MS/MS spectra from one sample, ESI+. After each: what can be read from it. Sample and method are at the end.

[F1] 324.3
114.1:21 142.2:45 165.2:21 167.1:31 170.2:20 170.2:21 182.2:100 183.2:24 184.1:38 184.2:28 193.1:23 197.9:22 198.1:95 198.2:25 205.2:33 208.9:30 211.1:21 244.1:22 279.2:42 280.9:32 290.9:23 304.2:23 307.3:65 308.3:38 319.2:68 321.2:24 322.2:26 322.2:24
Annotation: Ion formula probably C19H34NO3+. Eluted at 397 s.

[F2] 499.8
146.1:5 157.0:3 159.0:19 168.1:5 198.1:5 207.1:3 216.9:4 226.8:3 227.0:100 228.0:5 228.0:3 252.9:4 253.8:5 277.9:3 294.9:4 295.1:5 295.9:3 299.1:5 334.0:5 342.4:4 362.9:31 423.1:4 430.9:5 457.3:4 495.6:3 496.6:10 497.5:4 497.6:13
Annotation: Likely inorganic or metal-containing ion. Confidence 0.80. Eluted at 721 s.

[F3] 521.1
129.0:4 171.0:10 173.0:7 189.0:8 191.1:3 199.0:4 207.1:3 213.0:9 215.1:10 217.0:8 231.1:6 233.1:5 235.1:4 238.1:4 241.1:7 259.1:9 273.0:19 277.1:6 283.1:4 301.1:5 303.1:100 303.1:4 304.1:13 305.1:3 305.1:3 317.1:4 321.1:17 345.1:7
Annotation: Ion formula probably C25H24F3N2O5S+. Confidence 0.56. Eluted at 173 s.
Chance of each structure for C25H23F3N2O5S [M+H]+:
- CCOC(=O)C1=C(CS(=O)(=O)c2ccc(OC)cc2)NC(C)=C(C#N)C1c1ccccc1C(F)(F)F (0.32)
- other (0.68)

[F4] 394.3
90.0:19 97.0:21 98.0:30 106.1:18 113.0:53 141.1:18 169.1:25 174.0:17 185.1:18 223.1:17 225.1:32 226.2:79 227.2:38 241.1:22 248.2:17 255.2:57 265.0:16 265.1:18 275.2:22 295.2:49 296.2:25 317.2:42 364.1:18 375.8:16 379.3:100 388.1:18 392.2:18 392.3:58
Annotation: Ion formula probably C25H36N3O+. Eluted at 359 s.

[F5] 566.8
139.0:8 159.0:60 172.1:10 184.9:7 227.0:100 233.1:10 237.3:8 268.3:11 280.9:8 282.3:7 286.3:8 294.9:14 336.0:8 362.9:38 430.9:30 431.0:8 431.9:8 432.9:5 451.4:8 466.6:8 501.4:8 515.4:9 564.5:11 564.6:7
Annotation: Likely inorganic or metal-containing ion. Confidence 0.80. Eluted at 634 s.

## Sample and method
Sample origin: Cyanobacteria
Mass spectrometer: maXis
Preparation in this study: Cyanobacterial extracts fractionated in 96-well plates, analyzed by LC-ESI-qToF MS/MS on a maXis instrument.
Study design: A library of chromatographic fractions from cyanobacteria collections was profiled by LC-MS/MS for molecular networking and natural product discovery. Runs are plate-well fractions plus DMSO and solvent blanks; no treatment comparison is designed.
Method: LC-ESI-qToF MS/MS, maXis
Data set: Cyanobacteria
Accession: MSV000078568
